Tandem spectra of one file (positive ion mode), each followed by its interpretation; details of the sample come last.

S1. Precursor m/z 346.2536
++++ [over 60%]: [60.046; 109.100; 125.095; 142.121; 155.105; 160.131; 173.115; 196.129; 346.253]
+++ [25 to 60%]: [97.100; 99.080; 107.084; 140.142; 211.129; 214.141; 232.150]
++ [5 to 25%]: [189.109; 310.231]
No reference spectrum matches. Formula: undetermined. Neutral losses: 2 H2O to 310.231. By mass alone: 97.100 C7H13+, 60.046 C2H6NO+. RT = 243 s

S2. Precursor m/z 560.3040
++++ [over 60%]: [89.059 [C4H9O2+]; 133.085; 437.229; 481.255; 525.279]
+++ [25 to 60%]: [177.110; 249.106; 305.152 [C21H21O2+]; 349.178; 393.204]
++ [5 to 25%]: [87.044 [C4H7O2+]; 111.043; 217.101 [C17H13+]; 261.128 [C19H17O+]; 337.099; 438.232; 482.259; 526.285]
Ion formula probably C27H46NO11+. This scan alone may not settle the call. Estimated probability 0.66. RT = 246 s

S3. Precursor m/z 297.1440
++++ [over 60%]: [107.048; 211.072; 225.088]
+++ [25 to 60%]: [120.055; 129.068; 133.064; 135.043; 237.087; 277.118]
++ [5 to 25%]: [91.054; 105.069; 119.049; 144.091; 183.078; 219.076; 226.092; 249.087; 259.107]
Ion formula probably C18H18FN2O+. This scan alone may not settle the call. Much of the strong signal is not assigned to this ion. RT = 247 s

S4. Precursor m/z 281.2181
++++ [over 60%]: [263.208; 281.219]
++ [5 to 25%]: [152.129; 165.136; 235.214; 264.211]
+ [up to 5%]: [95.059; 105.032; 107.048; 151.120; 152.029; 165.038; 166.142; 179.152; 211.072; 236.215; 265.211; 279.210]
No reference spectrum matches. Formula: undetermined. Neutral losses: H2O to 263.208, CH2O2 to 235.214. RT = 248 s

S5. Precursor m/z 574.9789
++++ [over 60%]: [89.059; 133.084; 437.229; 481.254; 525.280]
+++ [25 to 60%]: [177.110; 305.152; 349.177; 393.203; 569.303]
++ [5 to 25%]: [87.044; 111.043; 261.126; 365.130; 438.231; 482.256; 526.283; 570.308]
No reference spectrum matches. Formula: undetermined. By mass alone: 89.059 C4H9O2+, 87.044 C4H7O2+. Possible markers: 89.059 (polyethylene glycol unit). RT = 248 s

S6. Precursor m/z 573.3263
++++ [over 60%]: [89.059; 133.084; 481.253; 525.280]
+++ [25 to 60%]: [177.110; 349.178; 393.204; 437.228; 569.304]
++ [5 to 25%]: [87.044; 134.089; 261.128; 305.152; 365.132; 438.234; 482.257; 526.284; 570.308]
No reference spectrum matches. Formula: undetermined. By mass alone: 89.059 C4H9O2+, 87.044 C4H7O2+. Possible markers: 89.059 (polyethylene glycol unit). RT = 248 s

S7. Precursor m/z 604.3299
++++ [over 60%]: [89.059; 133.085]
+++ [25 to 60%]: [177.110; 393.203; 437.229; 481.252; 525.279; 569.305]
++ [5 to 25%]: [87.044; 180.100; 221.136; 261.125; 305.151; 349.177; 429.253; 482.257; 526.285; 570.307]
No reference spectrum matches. Formula: undetermined. By mass alone: 89.059 C4H9O2+, 87.044 C4H7O2+. Possible markers: 89.059 (polyethylene glycol unit). RT = 251 s

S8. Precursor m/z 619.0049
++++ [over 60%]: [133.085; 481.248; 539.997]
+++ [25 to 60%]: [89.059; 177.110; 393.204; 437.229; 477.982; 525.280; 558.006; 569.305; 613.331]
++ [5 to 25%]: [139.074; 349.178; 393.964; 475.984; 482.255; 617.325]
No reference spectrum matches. Formula: undetermined. By mass alone: 89.059 C4H9O2+. Possible markers: 89.059 (polyethylene glycol unit). RT = 251 s

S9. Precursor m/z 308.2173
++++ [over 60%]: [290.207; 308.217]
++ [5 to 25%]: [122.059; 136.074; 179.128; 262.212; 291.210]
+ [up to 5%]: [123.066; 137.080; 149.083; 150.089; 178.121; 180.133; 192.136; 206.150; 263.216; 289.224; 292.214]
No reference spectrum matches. Formula: undetermined. Neutral losses: H2O to 290.207, CH2O2 to 262.212. RT = 252 s

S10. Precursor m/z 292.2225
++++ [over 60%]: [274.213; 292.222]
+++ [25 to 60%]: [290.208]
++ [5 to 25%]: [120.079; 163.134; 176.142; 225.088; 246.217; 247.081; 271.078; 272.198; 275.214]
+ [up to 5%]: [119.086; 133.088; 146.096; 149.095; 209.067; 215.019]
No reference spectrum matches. Ranked ion formulas (unconfirmed): C13H30N3O4+ 0.81. The first would be C13H29N3O4 as [M+H]+. If C13H30N3O4+: assigned ions: 274.213 C13H28N3O3+, 246.217 C12H28N3O2+, 163.134 C8H19O3+, 146.096 C10H12N+, 133.088 C6H13O3+, 119.086 C9H11+. Neutral losses: H2O to 274.213, CH2O2 to 246.217. RT = 255 s

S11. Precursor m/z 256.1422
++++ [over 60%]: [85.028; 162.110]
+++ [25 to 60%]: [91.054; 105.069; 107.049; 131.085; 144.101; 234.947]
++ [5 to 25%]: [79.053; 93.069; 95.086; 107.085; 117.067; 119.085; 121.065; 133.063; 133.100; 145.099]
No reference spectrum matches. Formula: undetermined. RT = 261 s

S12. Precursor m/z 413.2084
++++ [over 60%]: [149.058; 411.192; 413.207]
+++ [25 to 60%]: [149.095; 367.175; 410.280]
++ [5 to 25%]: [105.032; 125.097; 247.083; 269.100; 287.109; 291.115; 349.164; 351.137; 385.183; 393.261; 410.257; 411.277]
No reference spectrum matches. Ranked ion formulas (unconfirmed): C23H29N2O5+ 0.23. RT = 266 s

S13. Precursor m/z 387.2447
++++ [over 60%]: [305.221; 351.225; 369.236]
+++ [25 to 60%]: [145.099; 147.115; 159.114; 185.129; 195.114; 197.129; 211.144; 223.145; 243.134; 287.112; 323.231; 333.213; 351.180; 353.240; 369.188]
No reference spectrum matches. Formula: undetermined. Neutral losses: H2O to 369.236, 2 H2O to 351.225, 3 H2O to 333.213, CH2O2 + H2O to 323.231. RT = 277 s

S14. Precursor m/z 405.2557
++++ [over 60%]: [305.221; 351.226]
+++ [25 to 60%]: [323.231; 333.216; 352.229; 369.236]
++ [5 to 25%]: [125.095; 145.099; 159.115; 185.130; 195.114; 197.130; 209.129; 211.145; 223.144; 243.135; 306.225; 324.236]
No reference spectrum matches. Formula: undetermined. Neutral losses: 2 H2O to 369.236, 3 H2O to 351.226. RT = 278 s

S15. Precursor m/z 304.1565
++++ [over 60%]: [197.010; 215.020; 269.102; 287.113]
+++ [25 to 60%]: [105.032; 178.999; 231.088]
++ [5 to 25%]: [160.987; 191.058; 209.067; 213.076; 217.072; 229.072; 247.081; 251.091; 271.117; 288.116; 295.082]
Likely calcium adduct ion: CaC16H26NO2+. Estimated probability 0.56. RT = 279 s

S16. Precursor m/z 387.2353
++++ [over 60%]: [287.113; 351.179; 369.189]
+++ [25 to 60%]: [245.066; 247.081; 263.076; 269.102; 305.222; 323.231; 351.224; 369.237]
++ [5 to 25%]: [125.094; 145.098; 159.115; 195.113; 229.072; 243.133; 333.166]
Ion formula probably C20H35O7+. This scan alone may not settle the call. Much of the strong signal is not assigned to this ion. RT = 279 s

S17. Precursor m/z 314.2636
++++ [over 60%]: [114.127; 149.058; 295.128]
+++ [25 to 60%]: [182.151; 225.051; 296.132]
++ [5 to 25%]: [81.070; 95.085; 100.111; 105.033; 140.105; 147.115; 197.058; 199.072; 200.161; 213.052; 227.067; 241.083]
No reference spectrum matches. Formula: undetermined. By mass alone: 114.127 C7H16N+, 100.111 C6H14N+. RT = 281 s

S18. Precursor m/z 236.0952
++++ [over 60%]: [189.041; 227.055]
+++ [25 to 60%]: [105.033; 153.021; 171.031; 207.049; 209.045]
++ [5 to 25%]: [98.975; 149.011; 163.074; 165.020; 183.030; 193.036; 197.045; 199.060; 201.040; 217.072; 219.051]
Likely calcium adduct ion: CaC11H18NO2+. Estimated probability 0.69. RT = 288 s

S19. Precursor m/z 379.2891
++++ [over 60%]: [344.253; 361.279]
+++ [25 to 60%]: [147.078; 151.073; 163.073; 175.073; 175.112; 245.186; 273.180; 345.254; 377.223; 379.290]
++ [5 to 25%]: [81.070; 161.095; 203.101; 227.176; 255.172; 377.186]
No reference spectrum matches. Formula: undetermined. Neutral losses: H2O to 361.279, H2O + NH3 to 344.253. RT = 288 s

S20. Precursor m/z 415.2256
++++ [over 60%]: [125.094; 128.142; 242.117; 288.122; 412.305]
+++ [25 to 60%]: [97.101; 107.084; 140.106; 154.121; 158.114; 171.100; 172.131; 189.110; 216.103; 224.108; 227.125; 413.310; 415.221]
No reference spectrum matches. Formula: undetermined. By mass alone: 97.101 C7H13+. RT = 288 s

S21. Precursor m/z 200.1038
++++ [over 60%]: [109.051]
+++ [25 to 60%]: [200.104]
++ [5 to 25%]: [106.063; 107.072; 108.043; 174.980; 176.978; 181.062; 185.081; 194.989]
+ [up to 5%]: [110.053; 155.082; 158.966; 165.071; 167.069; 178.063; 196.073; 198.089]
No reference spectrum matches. Ranked ion formulas (unconfirmed): C8H14N3O3+ 0.56. The first would be C8H13N3O3 as [M+H]+. RT = 305 s

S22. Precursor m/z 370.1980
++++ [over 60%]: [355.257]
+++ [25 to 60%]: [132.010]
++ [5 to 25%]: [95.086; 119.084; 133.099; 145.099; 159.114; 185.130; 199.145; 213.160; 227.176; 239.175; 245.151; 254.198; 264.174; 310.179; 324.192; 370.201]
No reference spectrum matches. Formula: undetermined. Neutral losses: CH2O2 to 324.192, C2H4O2 to 310.179. RT = 313 s

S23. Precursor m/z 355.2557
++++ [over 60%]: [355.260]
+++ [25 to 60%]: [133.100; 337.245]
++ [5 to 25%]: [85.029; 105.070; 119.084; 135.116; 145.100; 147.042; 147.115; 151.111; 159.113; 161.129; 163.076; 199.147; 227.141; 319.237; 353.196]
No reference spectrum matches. Formula: undetermined. Neutral losses: H2O to 337.245, 2 H2O to 319.237. RT = 333 s

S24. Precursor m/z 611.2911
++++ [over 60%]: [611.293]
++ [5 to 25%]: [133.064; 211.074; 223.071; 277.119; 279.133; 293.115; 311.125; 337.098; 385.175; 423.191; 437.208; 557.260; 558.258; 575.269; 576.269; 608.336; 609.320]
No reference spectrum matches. Formula: undetermined. Neutral losses: 2 H2O to 575.269, 3 H2O to 557.260. RT = 338 s

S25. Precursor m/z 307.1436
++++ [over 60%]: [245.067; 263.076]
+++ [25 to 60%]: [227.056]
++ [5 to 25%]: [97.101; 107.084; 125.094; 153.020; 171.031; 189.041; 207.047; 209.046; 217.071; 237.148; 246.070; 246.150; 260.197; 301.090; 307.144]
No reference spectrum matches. Formula: undetermined. By mass alone: 97.101 C7H13+. RT = 341 s

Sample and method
Organism or sample type: Homo sapiens
Instrument: impact
Method: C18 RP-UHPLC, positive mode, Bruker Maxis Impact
Material: Stool
Dataset: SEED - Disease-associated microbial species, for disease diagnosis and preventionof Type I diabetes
